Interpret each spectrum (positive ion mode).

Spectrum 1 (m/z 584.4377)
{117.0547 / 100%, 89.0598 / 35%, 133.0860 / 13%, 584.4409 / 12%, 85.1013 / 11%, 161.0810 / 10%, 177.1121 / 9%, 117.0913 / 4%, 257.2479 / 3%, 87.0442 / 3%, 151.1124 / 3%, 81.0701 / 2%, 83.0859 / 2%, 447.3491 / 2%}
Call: Tentatively CCCCCCCCCCCCOCCOCCOCCOCCOCCOCCOCCOCC(=O)OC or a related isomer (C29H58O10, [M+NH4]+). Estimated probability 0.61. Observed at 11.1 min.
Peak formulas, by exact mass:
- 85.1013 = C6H13+
- 89.0598 = C4H9O2+
- 117.0547 = C5H9O3+
- 133.0860 = C6H13O3+
- 161.0810 = C7H13O4+
- 177.1121 = C8H17O4+
- 584.4409 = precursor
Chance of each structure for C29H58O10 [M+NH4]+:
- 0.61 CCCCCCCCCCCCOCCOCCOCCOCCOCCOCCOCCOCC(=O)OC
- 0.39 none of these

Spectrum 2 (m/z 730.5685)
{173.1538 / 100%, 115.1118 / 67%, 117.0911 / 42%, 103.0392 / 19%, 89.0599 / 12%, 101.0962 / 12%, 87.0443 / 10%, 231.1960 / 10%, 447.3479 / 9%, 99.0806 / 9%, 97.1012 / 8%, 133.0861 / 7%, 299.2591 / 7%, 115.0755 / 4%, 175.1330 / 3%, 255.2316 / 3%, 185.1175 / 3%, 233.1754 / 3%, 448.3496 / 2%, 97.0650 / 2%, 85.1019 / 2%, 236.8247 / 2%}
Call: C37H80NO12+; most likely C37H76O12 as [M+NH4]+. No structure assigned. A better scan would help confirm this. Estimated probability 0.81. Observed at 11.1 min.
Peak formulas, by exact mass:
- 87.0443 = C4H7O2+
- 89.0599 = C4H9O2+
- 97.1012 = C7H13+
- 99.0806 = C6H11O+
- 101.0962 = C6H13O+
- 103.0392 = C4H7O3+
- 115.0755 = C6H11O2+
- 115.1118 = C7H15O+
- 117.0911 = C6H13O2+
- 133.0861 = C6H13O3+
- 173.1538 = C10H21O2+
- 231.1960 = C13H27O3+
- 299.2591 = C18H35O3+

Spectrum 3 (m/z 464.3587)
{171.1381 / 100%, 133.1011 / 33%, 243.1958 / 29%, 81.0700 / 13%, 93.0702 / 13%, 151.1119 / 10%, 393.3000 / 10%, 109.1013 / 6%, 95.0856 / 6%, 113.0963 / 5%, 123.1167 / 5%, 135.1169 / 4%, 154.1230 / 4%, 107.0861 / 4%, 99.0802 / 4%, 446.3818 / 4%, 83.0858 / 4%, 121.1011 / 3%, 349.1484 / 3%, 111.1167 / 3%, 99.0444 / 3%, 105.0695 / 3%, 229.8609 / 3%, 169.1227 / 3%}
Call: C24H50NO7+; most likely C24H46O7 as [M+NH4]+. No structure assigned. Estimated probability 0.85. Observed at 11.1 min.
Peak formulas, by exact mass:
- 81.0700 = C6H9+
- 93.0702 = C7H9+
- 95.0856 = C7H11+
- 107.0861 = C8H11+
- 109.1013 = C8H13+
- 113.0963 = C7H13O+
- 123.1167 = C9H15+
- 133.1011 = C10H13+
- 135.1169 = C10H15+
- 151.1119 = C10H15O+
- 154.1230 = C9H16NO+
- 171.1381 = C10H19O2+
- 243.1958 = C14H27O3+
- 393.3000 = C24H41O4+ (loss of H9NO3)

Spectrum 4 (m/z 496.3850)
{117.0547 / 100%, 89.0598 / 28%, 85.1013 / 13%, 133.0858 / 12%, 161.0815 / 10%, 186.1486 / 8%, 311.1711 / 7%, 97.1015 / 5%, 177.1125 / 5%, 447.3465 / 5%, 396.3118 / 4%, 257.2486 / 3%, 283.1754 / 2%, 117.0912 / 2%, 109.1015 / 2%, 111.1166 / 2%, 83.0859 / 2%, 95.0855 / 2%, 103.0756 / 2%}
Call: Likely CCCCCCCCCCCCOCCOCCOCCOCCOCCOCC(=O)OC or a close isomer (C25H50O8, [M+NH4]+). Class: Carboxylic acids and derivatives. Estimated probability 0.73. Observed at 11.1 min.
Peak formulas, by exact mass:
- 85.1013 = C6H13+
- 89.0598 = C4H9O2+
- 97.1015 = C7H13+
- 117.0547 = C5H9O3+
- 133.0858 = C6H13O3+
- 161.0815 = C7H13O4+
- 177.1125 = C8H17O4+
- 186.1486 = C10H20NO2+
- 311.1711 = C13H27O8+
- 396.3118 = C23H42NO4+
Chance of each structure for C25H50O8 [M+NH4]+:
- 0.73 CCCCCCCCCCCCOCCOCCOCCOCCOCCOCC(=O)OC
- 0.27 none of these

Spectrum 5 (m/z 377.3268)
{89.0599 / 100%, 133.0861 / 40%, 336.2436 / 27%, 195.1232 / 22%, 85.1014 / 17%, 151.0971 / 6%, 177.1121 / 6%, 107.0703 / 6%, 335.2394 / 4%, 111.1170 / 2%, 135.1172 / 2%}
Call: Tentatively 2-[2-[2-(2-tridecoxyethoxy)ethoxy]ethoxy]ethanol, CCCCCCCCCCCCCOCCOCCOCCOCCO or a related isomer (C21H44O5, [M+H]+). Class: Organooxygen compounds. Estimated probability 0.60. Observed at 11.1 min.
Peak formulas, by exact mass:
- 85.1014 = C6H13+
- 107.0703 = C4H11O3+
- 151.0971 = C6H15O4+
- 195.1232 = C8H19O5+
Chance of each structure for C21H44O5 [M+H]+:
- 0.60 2-[2-[2-(2-tridecoxyethoxy)ethoxy]ethoxy]ethanol, CCCCCCCCCCCCCOCCOCCOCCOCCO
- 0.40 none of these

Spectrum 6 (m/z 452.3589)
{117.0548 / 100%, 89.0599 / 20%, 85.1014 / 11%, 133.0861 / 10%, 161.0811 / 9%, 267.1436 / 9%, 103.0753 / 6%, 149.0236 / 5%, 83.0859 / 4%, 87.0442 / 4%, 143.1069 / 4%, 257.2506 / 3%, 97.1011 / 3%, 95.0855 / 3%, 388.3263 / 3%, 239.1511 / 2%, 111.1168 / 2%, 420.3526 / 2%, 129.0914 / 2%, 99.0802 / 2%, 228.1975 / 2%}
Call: Tentatively CCCCCCCCCCCCOCCOCCOCCOCCOCC(=O)OC or a related isomer (C23H46O7, [M+NH4]+). Estimated probability 0.60. Observed at 11.1 min.
Peak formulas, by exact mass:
- 83.0859 = C6H11+
- 85.1014 = C6H13+
- 87.0442 = C4H7O2+
- 89.0599 = C4H9O2+
- 103.0753 = C5H11O2+
- 117.0548 = C5H9O3+
- 133.0861 = C6H13O3+
- 161.0811 = C7H13O4+
- 267.1436 = C11H23O7+
Chance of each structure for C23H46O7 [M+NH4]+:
- 0.60 CCCCCCCCCCCCOCCOCCOCCOCCOCC(=O)OC
- 0.40 none of these

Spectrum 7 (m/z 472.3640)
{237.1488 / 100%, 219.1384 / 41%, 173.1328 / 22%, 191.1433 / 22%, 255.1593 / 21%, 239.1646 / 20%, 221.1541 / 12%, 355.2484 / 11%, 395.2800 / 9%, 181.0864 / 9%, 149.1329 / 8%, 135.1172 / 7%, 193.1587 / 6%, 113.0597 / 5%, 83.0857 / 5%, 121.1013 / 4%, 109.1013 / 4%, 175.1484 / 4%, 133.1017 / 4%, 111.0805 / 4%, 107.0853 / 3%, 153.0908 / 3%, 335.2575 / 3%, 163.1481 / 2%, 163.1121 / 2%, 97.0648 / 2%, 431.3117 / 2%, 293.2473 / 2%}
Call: Ion formula probably C26H50NO6+. Estimated probability 0.75. Observed at 11.2 min.
Peak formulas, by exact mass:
- 83.0857 = C6H11+
- 109.1013 = C8H13+
- 113.0597 = C6H9O2+
- 121.1013 = C9H13+
- 135.1172 = C10H15+
- 149.1329 = C11H17+
- 173.1328 = C13H17+
- 181.0864 = C10H13O3+
- 191.1433 = C13H19O+
- 193.1587 = C13H21O+
- 219.1384 = C14H19O2+
- 221.1541 = C14H21O2+
- 237.1488 = C14H21O3+
- 239.1646 = C14H23O3+
- 255.1593 = C14H23O4+
- 355.2484 = C20H35O5+
- 395.2800 = C23H39O5+ (loss of C3H11NO)

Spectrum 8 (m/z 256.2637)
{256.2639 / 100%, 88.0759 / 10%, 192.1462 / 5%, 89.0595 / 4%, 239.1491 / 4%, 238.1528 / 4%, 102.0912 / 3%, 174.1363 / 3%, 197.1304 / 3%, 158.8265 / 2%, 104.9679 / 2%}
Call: C16H34NO+; most likely C16H33NO as [M+H]+. No structure assigned. Observed at 11.2 min.

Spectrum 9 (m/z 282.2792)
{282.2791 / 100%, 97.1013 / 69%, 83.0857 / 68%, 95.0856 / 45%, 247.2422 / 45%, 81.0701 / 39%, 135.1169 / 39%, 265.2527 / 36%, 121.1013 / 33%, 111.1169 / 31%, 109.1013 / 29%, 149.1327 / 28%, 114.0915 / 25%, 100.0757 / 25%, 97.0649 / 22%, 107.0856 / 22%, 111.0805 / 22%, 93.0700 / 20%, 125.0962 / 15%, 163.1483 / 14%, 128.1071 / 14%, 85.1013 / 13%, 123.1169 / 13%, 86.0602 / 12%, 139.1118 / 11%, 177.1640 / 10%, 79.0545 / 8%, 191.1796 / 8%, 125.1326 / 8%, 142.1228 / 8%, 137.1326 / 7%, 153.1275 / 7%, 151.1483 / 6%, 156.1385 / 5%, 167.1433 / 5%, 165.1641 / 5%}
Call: Tentatively the lipid FA 18:1 amide (C18H35NO, [M+H]+). Estimated probability 0.52. Observed at 11.2 min.
Peak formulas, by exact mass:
- 79.0545 = C6H7+
- 81.0701 = C6H9+
- 83.0857 = C6H11+
- 85.1013 = C6H13+
- 86.0602 = C4H8NO+
- 93.0700 = C7H9+
- 95.0856 = C7H11+
- 97.0649 = C6H9O+
- 97.1013 = C7H13+
- 100.0757 = C5H10NO+
- 107.0856 = C8H11+
- 109.1013 = C8H13+
- 111.0805 = C7H11O+
- 111.1169 = C8H15+
- 114.0915 = C6H12NO+
- 121.1013 = C9H13+
- 123.1169 = C9H15+
- 125.0962 = C8H13O+
- 125.1326 = C9H17+
- 128.1071 = C7H14NO+
- 135.1169 = C10H15+
- 137.1326 = C10H17+
- 139.1118 = C9H15O+
- 142.1228 = C8H16NO+
- 149.1327 = C11H17+
- 151.1483 = C11H19+
- 153.1275 = C10H17O+
- 156.1385 = C9H18NO+
- 165.1641 = C12H21+
- 167.1433 = C11H19O+
- 247.2422 = C18H31+ (loss of H2O + NH3)
- 265.2527 = C18H33O+ (loss of NH3)
- 282.2791 = precursor

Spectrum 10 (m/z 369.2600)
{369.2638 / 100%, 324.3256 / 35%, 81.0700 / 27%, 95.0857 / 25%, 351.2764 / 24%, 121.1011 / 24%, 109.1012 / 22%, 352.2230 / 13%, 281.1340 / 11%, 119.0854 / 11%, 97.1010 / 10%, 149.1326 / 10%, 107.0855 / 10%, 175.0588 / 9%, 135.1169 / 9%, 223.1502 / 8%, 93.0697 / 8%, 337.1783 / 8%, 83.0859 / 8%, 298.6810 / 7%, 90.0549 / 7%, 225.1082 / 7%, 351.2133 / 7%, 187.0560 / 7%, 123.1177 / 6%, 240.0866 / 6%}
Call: Fragments with one fitting formula: 149.1326 C11H17+, 135.1169 C10H15+, 123.1177 C9H15+, 121.1011 C9H13+, 119.0854 C9H11+, 109.1012 C8H13+, 107.0855 C8H11+, 97.1010 C7H13+, 95.0857 C7H11+, 93.0697 C7H9+, 90.0549 C3H8NO2+, 83.0859 C6H11+, 81.0700 C6H9+. No formula scored well. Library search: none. Observed at 11.2 min.

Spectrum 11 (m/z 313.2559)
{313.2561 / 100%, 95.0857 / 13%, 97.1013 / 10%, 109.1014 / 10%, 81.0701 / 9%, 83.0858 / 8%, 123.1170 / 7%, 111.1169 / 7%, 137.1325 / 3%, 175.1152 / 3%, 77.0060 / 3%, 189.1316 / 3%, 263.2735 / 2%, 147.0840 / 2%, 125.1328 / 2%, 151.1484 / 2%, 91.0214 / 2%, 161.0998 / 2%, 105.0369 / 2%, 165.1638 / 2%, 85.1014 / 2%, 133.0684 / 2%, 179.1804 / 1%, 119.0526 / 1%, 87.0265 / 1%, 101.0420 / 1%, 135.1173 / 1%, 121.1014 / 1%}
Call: Ion formula probably C19H37OS+. Estimated probability 0.85. Observed at 11.2 min.
Peak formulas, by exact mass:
- 77.0060 = C2H5OS+
- 81.0701 = C6H9+
- 83.0858 = C6H11+
- 85.1014 = C6H13+
- 87.0265 = C4H7S+
- 91.0214 = C3H7OS+
- 95.0857 = C7H11+
- 97.1013 = C7H13+
- 101.0420 = C5H9S+
- 105.0369 = C4H9OS+
- 109.1014 = C8H13+
- 111.1169 = C8H15+
- 119.0526 = C5H11OS+
- 121.1014 = C9H13+
- 123.1170 = C9H15+
- 125.1328 = C9H17+
- 133.0684 = C6H13OS+
- 135.1173 = C10H15+
- 137.1325 = C10H17+
- 147.0840 = C7H15OS+
- 151.1484 = C11H19+
- 161.0998 = C8H17OS+
- 165.1638 = C12H21+
- 175.1152 = C9H19OS+
- 179.1804 = C13H23+
- 189.1316 = C10H21OS+
- 263.2735 = C19H35+ (loss of H2OS)
- 313.2561 = precursor

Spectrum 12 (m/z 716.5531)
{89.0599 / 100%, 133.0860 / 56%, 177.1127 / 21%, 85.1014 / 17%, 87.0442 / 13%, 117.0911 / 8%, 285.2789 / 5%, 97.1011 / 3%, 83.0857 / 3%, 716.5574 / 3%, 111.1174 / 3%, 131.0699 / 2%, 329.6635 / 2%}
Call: Tentatively CCCCCCCCCCCCCCOCCOCCOCCOCCOCCOCCOCCOCCOCCOCCOCCO or a related isomer (C36H74O12, [M+NH4]+). Estimated probability 0.69. Observed at 11.3 min.
Peak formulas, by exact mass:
- 85.1014 = C6H13+
- 87.0442 = C4H7O2+
- 89.0599 = C4H9O2+
- 117.0911 = C6H13O2+
- 133.0860 = C6H13O3+
- 177.1127 = C8H17O4+
- 285.2789 = C18H37O2+
- 716.5574 = precursor
Chance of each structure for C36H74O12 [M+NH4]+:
- 0.69 CCCCCCCCCCCCCCOCCOCCOCCOCCOCCOCCOCCOCCOCCOCCOCCO
- 0.31 none of these

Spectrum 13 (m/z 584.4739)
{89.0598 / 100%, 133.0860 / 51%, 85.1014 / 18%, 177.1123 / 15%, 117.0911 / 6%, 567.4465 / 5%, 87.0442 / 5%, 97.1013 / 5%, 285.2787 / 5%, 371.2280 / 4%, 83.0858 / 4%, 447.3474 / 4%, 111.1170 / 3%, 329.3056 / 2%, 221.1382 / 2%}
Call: Tentatively CCCCCCCCCCCCCCOCCOCCOCCOCCOCCOCCOCCOCCO or a related isomer (C30H62O9, [M+NH4]+). Estimated probability 0.65. Observed at 11.3 min.
Peak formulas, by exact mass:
- 85.1014 = C6H13+
- 87.0442 = C4H7O2+
- 89.0598 = C4H9O2+
- 97.1013 = C7H13+
- 117.0911 = C6H13O2+
- 133.0860 = C6H13O3+
- 177.1123 = C8H17O4+
- 285.2787 = C18H37O2+
- 371.2280 = C16H35O9+
- 567.4465 = C30H63O9+ (loss of NH3)
Chance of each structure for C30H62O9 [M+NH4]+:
- 0.65 CCCCCCCCCCCCCCOCCOCCOCCOCCOCCOCCOCCOCCO
- 0.35 none of these

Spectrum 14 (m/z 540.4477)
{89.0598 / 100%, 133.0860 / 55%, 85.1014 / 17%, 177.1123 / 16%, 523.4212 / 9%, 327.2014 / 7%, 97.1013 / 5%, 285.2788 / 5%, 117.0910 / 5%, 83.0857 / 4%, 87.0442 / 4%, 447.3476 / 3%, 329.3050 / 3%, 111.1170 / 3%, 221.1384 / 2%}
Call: Tentatively CCCCCCCCCCCCCCOCCOCCOCCOCCOCCOCCOCCO or a related isomer (C28H58O8, [M+NH4]+). Estimated probability 0.53. Observed at 11.3 min.
Peak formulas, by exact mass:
- 83.0857 = C6H11+
- 85.1014 = C6H13+
- 97.1013 = C7H13+
- 117.0910 = C6H13O2+
- 285.2788 = C18H37O2+
- 327.2014 = C14H31O8+
- 523.4212 = C28H59O8+ (loss of NH3)
Chance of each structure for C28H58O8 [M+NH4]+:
- 0.53 CCCCCCCCCCCCCCOCCOCCOCCOCCOCCOCCOCCO
- 0.47 none of these

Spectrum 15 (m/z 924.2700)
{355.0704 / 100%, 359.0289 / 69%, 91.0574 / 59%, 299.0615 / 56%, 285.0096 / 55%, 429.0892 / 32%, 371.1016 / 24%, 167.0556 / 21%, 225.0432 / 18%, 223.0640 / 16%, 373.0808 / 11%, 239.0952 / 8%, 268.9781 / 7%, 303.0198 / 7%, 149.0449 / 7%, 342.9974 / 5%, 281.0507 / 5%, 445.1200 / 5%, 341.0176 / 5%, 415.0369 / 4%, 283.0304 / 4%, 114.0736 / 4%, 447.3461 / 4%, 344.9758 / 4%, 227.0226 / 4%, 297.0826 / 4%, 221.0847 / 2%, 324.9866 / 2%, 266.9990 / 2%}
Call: Likely siloxane background ion. Estimated probability 0.95. Observed at 11.3 min.

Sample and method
Source given for the study: environmental samples
Acquired on: Q Exactive
Setting: coral reef, Moorea
Material: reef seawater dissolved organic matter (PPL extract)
Extract: solid-phase extraction (PPL)
Project: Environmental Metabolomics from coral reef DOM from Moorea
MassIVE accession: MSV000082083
